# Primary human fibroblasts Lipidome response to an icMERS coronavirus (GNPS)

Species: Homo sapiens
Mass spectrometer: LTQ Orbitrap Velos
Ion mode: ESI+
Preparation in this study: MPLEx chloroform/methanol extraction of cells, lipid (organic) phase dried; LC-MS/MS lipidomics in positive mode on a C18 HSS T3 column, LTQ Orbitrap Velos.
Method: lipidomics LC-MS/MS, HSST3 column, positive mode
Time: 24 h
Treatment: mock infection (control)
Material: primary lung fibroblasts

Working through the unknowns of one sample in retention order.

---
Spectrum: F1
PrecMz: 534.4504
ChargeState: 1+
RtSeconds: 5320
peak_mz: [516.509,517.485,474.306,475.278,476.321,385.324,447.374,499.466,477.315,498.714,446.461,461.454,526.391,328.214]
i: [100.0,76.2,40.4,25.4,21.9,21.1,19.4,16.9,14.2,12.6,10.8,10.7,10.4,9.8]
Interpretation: Ion formula probably C33H60NO4+. A better scan would help confirm this.

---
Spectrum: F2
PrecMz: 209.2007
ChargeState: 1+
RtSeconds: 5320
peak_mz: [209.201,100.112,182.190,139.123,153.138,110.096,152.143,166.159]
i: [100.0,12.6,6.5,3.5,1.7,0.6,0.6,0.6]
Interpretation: Ion C13H25N2+, likely [M+H]+ of C13H24N2; structure open. (p = 0.82).
Annotated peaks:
- 100.112 C6H14N+
- 110.096 C7H12N+ loss of C6H13N
- 139.123 C8H15N2+ loss of C5H10
- 152.143 C10H18N+ loss of C3H7N
- 153.138 C9H17N2+ loss of C4H8
- 166.159 C11H20N+ loss of C2H5N
- 182.190 C12H24N+ loss of HCN
- 209.201 C13H25N2+ precursor

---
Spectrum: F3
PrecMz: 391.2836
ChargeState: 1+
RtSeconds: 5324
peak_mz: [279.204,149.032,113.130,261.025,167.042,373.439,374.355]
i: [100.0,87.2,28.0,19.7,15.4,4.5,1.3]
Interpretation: Ion formula probably C24H39O4+. A better scan would help confirm this. Some main peaks are unassigned, so the spectrum may be mixed.

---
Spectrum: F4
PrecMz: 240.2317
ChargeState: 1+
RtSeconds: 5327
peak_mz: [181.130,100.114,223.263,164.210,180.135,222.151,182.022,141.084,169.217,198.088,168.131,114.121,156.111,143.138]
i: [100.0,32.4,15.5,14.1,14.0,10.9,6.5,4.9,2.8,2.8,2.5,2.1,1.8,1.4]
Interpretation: Ion formula probably C15H30NO+. A better scan would help confirm this. Some main peaks are unassigned, so the spectrum may be mixed.

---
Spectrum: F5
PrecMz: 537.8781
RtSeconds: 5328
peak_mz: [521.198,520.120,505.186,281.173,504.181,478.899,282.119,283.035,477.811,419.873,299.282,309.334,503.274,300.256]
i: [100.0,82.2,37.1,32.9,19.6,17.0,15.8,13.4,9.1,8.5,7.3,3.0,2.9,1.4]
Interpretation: Likely inorganic or metal-containing ion. A better scan would help confirm this. (p = 0.78)

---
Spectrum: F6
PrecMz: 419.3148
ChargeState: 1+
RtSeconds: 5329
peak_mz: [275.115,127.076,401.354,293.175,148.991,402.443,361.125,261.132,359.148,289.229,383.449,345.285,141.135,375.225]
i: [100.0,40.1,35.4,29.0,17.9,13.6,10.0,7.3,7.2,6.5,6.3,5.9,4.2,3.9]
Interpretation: Ion formula probably C26H43O4+. A better scan would help confirm this. Some main peaks are unassigned, so the spectrum may be mixed.

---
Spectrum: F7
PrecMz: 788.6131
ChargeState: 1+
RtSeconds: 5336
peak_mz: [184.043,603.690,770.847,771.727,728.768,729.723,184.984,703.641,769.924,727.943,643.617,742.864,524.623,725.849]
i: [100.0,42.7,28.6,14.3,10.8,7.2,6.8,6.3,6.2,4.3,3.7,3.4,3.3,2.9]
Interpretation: Ion formula probably C44H87NO8P+. A better scan would help confirm this. (p = 0.73).
Annotated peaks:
- 184.984 C3H6O7P+

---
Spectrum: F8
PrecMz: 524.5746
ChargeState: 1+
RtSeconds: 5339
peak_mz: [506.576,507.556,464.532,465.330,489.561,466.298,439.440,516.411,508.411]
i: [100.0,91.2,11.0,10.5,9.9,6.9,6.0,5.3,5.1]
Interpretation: Ion formula probably C35H74NO+. A better scan would help confirm this.
